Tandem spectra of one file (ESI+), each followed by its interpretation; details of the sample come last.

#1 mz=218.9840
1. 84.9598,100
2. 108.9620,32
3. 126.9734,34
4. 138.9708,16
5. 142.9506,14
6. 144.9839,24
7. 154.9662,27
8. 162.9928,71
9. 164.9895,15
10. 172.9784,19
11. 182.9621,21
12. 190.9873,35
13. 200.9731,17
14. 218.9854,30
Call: Likely inorganic or metal-containing ion. RT = 0.2 min

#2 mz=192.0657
1. 80.9946,6
2. 84.9633,4
3. 99.0079,5 "C4H3O3+ loss of C6H7N"
4. 107.0481,27
5. 128.0508,70 "C9H6N+ loss of CH2O2 + H2O"
6. 129.0464,9
7. 132.0462,17
8. 135.0442,31 "C8H7O2+ loss of C2H3NO"
9. 146.0601,100 "C9H8NO+ loss of CH2O2"
10. 147.0638,13
Call: Likely (2-oxo-2,3-dihydro-1H-indol-3-yl)acetic acid, O=C(O)CC1C(O)=Nc2ccccc21 (C10H9NO3, [M+H]+). Likely class: Indoles and derivatives. RT = 3.0 min.
Chance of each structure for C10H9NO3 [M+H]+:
- 0.85 (2-oxo-2,3-dihydro-1H-indol-3-yl)acetic acid, O=C(O)CC1C(O)=Nc2ccccc21
- 0.15 none of these

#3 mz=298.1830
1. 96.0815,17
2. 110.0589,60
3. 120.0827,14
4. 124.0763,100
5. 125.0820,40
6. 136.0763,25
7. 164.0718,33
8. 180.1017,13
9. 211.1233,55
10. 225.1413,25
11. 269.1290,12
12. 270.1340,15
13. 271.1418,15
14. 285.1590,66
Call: Small ions: 136.0763 C8H10NO+, 124.0763 C7H10NO+, 96.0815 C6H10N+. Often a marker: 136.0763 (tyrosine immonium); isomers are possible. No formula scored well. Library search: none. RT = 4.2 min

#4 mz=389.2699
1. 107.0876,10
2. 109.1008,8 "C8H13+"
3. 149.0955,12
4. 149.1342,6
5. 165.0919,100 "C10H13O2+"
6. 166.0954,14
7. 177.0923,17 "C11H13O2+"
8. 189.0934,8
9. 191.1078,11 "C12H15O2+ loss of C12H22O2"
10. 199.1117,7 "C14H15O+ loss of C10H22O3"
11. 203.1100,14
12. 205.1222,14 "C13H17O2+ loss of C11H20O2"
13. 231.1372,9
Call: Tentative composition C24H37O4+. This ion alone may not settle the call. RT = 6.8 min

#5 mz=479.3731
1. 95.0865,8 "C7H11+"
2. 137.0969,8 "C9H13O+"
3. 137.1332,15 "C10H17+"
4. 149.0975,7 "C10H13O+"
5. 165.0908,100 "C10H13O2+"
6. 166.0947,15
7. 175.1143,7
8. 177.0898,12
9. 191.1088,7
10. 203.1069,17 "C13H15O2+"
11. 205.1228,27 "C13H17O2+"
12. 217.1222,8 "C14H17O2+"
13. 231.1392,29 "C15H19O2+"
14. 425.3401,11
Call: Tentative composition C29H51O5+. This ion alone may not settle the call. RT = 6.9 min

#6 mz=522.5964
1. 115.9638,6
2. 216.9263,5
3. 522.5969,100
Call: Tentative composition C36H76N+. A better scan would help confirm this. RT = 11.2 min

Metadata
Sample origin: Acinonyx jubatus
Acquired on: maXis
Study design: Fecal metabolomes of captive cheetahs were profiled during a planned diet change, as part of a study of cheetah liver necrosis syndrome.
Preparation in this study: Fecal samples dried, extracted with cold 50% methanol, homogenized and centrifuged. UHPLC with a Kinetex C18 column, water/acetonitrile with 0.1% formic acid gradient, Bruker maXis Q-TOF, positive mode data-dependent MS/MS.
Sample: material: feces; method: C18 UHPLC, maXis Q-TOF, positive mode; extract: 50% methanol; treatment: diet transition phase 2
Project: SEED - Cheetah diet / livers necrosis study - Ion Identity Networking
